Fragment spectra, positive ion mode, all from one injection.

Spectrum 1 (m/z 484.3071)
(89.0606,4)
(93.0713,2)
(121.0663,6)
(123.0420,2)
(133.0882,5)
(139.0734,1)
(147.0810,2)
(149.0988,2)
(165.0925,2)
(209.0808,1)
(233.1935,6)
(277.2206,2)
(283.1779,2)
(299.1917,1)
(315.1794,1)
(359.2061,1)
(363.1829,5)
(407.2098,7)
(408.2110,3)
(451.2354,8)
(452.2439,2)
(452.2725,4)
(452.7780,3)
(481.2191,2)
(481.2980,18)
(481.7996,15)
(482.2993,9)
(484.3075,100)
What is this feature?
Small ions: 93.0713 C7H9+, 89.0606 C4H9O2+. No formula scored well. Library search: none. It comes off at 448 s.

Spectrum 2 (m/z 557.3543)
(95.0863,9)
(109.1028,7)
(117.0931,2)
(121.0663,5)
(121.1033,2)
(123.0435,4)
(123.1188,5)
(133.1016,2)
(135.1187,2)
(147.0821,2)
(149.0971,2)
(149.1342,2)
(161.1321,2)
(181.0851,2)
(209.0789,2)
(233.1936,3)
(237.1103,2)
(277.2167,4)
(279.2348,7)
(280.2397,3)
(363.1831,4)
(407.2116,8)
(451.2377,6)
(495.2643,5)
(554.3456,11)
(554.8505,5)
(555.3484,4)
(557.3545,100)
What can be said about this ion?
Small ions: 149.1342 C11H17+, 135.1187 C10H15+, 123.1188 C9H15+, 121.1033 C9H13+, 109.1028 C8H13+. No formula scored well. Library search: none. It comes off at 457 s.

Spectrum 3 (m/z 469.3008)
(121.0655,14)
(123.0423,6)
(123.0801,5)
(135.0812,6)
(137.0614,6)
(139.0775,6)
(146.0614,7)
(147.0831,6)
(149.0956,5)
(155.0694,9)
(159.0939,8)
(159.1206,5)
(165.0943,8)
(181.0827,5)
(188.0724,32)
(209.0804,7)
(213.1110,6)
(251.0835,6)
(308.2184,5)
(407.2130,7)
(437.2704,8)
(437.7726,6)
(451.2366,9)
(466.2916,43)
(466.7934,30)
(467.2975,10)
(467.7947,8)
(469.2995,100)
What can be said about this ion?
Neutral losses: CH4O to 437.2704. No formula scored well. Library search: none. It comes off at 464 s.

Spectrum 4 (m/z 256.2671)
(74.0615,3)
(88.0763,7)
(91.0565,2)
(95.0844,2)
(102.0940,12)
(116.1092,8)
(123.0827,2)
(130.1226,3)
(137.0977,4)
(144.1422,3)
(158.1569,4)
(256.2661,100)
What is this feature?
Ion formula probably C16H34NO+. A better scan would help confirm this. It comes off at 466 s.

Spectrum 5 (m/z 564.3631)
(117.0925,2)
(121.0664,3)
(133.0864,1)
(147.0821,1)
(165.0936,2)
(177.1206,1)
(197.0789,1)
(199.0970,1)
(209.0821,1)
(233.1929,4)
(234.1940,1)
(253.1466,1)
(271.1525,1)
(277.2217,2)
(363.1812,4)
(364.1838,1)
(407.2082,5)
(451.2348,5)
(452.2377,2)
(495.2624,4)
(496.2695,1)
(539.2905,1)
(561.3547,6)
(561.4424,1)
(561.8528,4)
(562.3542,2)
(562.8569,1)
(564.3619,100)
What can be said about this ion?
No formula scored well. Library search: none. It comes off at 469 s.

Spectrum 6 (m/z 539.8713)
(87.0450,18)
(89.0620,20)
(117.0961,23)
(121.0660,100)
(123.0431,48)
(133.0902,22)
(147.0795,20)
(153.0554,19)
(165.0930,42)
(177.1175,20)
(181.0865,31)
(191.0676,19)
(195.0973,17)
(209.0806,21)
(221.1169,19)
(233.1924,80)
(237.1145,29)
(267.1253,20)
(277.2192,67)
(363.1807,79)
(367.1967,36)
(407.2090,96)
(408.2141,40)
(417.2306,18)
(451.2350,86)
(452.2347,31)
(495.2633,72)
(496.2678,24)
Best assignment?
Small ions: 89.0620 C4H9O2+, 87.0450 C4H7O2+. No formula scored well. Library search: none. It comes off at 472 s.

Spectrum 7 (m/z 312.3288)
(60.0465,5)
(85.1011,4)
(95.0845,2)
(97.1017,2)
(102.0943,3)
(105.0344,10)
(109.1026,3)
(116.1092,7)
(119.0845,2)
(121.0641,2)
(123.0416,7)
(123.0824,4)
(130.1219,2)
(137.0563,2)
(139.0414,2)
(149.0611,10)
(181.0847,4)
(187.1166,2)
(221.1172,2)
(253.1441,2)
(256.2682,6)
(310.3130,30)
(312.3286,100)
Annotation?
Ion C20H42NO+, likely [M+H]+ of C20H41NO; structure open. It comes off at 536 s.

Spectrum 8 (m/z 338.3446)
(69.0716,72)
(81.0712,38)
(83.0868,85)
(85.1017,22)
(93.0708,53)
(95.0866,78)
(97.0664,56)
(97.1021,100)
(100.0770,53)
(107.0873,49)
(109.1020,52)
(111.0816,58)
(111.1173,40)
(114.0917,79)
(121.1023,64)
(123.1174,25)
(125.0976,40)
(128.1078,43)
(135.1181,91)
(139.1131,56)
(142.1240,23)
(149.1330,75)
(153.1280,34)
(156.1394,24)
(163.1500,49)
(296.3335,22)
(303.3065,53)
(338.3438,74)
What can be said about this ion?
Ion C22H44NO+, likely [M+H]+ of C22H43NO; structure open. Likely class: Fatty Acyls. It comes off at 551 s.
Assigned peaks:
- m/z 338.3438 precursor
- m/z 303.3065 C22H39+ (H2O + NH3 lost)
- m/z 296.3335 C20H42N+ (C2H2O lost)
- m/z 163.1500 C12H19+
- m/z 156.1394 C9H18NO+
- m/z 153.1280 C10H17O+
- m/z 149.1330 C11H17+
- m/z 142.1240 C8H16NO+
- m/z 139.1131 C9H15O+
- m/z 135.1181 C10H15+
- m/z 128.1078 C7H14NO+
- m/z 125.0976 C8H13O+
- m/z 123.1174 C9H15+
- m/z 121.1023 C9H13+
- m/z 114.0917 C6H12NO+
- m/z 111.1173 C8H15+
- m/z 111.0816 C7H11O+
- m/z 109.1020 C8H13+
- m/z 107.0873 C8H11+
- m/z 100.0770 C5H10NO+
- m/z 97.1021 C7H13+
- m/z 97.0664 C6H9O+
- m/z 95.0866 C7H11+
- m/z 93.0708 C7H9+
- m/z 85.1017 C6H13+
- m/z 83.0868 C6H11+
- m/z 81.0712 C6H9+
- m/z 69.0716 C5H9+

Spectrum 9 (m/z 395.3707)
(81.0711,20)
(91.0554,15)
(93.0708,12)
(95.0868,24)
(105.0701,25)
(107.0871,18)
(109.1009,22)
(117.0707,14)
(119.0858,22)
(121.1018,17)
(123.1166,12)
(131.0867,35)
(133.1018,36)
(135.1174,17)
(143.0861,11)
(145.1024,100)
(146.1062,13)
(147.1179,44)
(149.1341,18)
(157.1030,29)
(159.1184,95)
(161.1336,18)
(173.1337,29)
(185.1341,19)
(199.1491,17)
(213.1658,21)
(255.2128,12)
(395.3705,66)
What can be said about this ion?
Ion C29H47+, likely [M+H-2H2O]+ of C29H50O2; structure open. Likely class: Steroids and steroid derivatives. It comes off at 551 s.
Assigned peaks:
- m/z 395.3705 precursor
- m/z 255.2128 C19H27+
- m/z 213.1658 C16H21+
- m/z 199.1491 C15H19+
- m/z 185.1341 C14H17+
- m/z 173.1337 C13H17+
- m/z 161.1336 C12H17+
- m/z 159.1184 C12H15+
- m/z 157.1030 C12H13+
- m/z 149.1341 C11H17+
- m/z 147.1179 C11H15+
- m/z 145.1024 C11H13+
- m/z 143.0861 C11H11+
- m/z 135.1174 C10H15+
- m/z 133.1018 C10H13+
- m/z 131.0867 C10H11+
- m/z 123.1166 C9H15+
- m/z 121.1018 C9H13+
- m/z 119.0858 C9H11+
- m/z 117.0707 C9H9+
- m/z 109.1009 C8H13+
- m/z 107.0871 C8H11+
- m/z 105.0701 C8H9+
- m/z 95.0868 C7H11+
- m/z 93.0708 C7H9+
- m/z 91.0554 C7H7+
- m/z 81.0711 C6H9+

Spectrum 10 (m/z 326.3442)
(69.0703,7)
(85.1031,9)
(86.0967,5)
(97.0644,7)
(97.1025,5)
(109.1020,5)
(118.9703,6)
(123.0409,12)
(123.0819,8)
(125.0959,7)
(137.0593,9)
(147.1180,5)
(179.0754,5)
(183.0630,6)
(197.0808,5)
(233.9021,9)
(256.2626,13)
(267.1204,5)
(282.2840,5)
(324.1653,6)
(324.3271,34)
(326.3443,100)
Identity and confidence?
Ion formula probably C21H44NO+. A better scan would help confirm this. It comes off at 560 s.

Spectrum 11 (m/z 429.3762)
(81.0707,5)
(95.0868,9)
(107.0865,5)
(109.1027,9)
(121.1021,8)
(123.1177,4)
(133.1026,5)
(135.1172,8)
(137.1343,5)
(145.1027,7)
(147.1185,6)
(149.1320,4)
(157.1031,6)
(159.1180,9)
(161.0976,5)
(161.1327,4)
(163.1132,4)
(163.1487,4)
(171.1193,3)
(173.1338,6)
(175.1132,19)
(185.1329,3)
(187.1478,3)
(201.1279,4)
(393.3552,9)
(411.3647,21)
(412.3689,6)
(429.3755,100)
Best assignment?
Tentatively CCC(CCC(C)C1CCC2C3C(=O)C=C4CC(O)CCC4(C)C3CCC12C)C(C)C or a related isomer (C29H48O2, [M+H]+). Likely class: Steroids and steroid derivatives. It comes off at 561 s.
Assigned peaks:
- m/z 429.3755 precursor
- m/z 411.3647 C29H47O+ (H2O lost)
- m/z 393.3552 C29H45+ (2 H2O lost)
- m/z 201.1279 C14H17O+
- m/z 187.1478 C14H19+
- m/z 185.1329 C14H17+
- m/z 175.1132 C12H15O+
- m/z 173.1338 C13H17+
- m/z 171.1193 C13H15+
- m/z 163.1487 C12H19+
- m/z 163.1132 C11H15O+
- m/z 161.1327 C12H17+
- m/z 161.0976 C11H13O+
- m/z 159.1180 C12H15+
- m/z 157.1031 C12H13+
- m/z 149.1320 C11H17+
- m/z 147.1185 C11H15+
- m/z 145.1027 C11H13+
- m/z 137.1343 C10H17+
- m/z 135.1172 C10H15+
- m/z 133.1026 C10H13+
- m/z 123.1177 C9H15+
- m/z 121.1021 C9H13+
- m/z 109.1027 C8H13+
- m/z 107.0865 C8H11+
- m/z 95.0868 C7H11+
- m/z 81.0707 C6H9+
Structure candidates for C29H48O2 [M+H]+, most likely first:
- 0.24 CCC(CCC(C)C1CCC2C3C(=O)C=C4CC(O)CCC4(C)C3CCC12C)C(C)C
- 0.10 6alpha-hydroxystigmast-4-en-3-one, CCC(CCC(C)C1CCC2C3CC(O)C4=CC(=O)CCC4(C)C3CCC12C)C(C)C
- 0.05 CCC(CCC(C)C1CCC2C3C(C=O)=C4CC(O)CCC4(C)C3CCC12C)C(C)C
- 0.61 not listed

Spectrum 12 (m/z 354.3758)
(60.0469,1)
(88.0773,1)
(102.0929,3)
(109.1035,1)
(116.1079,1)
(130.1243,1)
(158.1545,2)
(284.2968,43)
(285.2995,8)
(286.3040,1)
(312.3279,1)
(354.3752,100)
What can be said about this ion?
Ion C23H48NO+, likely [M+H]+ of C23H47NO; structure open. Likely class: Fatty Acyls. It comes off at 570 s.
Assigned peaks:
- m/z 354.3752 precursor
- m/z 284.2968 C18H38NO+ (C5H10 lost)
- m/z 158.1545 C9H20NO+
- m/z 102.0929 C5H12NO+
Structure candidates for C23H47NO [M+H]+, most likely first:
- 0.30 amylamine-C18:0, CCCCCCCCCCCCCCCCCC(=O)NCCCCC
- 0.14 N-(3-methylbutyl)octadecanamide, CCCCCCCCCCCCCCCCCC(=O)NCCC(C)C
- 0.05 CCCCCNC(=O)CCCCCCCCCCCCCCC(C)C (in silico)
- 0.04 CCCCCCCCCCCCCCCCCC(=O)NCC(C)CC (in silico)
- 0.47 not listed

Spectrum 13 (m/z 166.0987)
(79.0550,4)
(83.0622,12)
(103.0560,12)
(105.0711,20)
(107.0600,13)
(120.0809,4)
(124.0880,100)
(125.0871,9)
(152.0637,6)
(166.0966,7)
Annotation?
Ion formula probably C8H12N3O+. It comes off at 572 s.
Assigned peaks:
- m/z 166.0966 precursor
- m/z 124.0880 C6H10N3+ (C2H2O lost)
- m/z 107.0600 C6H7N2+ (C2H5NO lost)
- m/z 83.0622 C4H7N2+ (C4H5NO lost)
- m/z 79.0550 C6H7+ (C2H5N3O lost)

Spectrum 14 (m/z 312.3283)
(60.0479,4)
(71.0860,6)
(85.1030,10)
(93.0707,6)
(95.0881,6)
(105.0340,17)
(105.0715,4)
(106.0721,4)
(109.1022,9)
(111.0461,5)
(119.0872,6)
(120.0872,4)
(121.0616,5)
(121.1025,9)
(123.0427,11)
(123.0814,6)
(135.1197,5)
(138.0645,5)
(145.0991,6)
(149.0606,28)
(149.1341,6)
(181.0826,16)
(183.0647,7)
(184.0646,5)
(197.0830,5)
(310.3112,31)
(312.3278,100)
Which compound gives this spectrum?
Ion formula probably C20H42NO+. It comes off at 578 s.

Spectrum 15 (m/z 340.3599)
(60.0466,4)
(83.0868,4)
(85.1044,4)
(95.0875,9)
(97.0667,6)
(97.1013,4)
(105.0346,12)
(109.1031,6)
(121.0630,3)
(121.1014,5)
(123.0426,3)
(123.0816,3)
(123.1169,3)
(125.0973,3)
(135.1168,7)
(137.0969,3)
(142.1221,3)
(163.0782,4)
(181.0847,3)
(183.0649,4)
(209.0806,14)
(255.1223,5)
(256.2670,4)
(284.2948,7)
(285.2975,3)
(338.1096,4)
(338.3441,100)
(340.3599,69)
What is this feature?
Ion formula C22H46NO+; adduct and structure open. It comes off at 580 s.

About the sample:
Source: Homo sapiens
Mass spectrometer: maXis
Clinical group: preterm infant
Method: C18 RP-UHPLC, positive mode, Bruker maXis
Material: milk feed
Project: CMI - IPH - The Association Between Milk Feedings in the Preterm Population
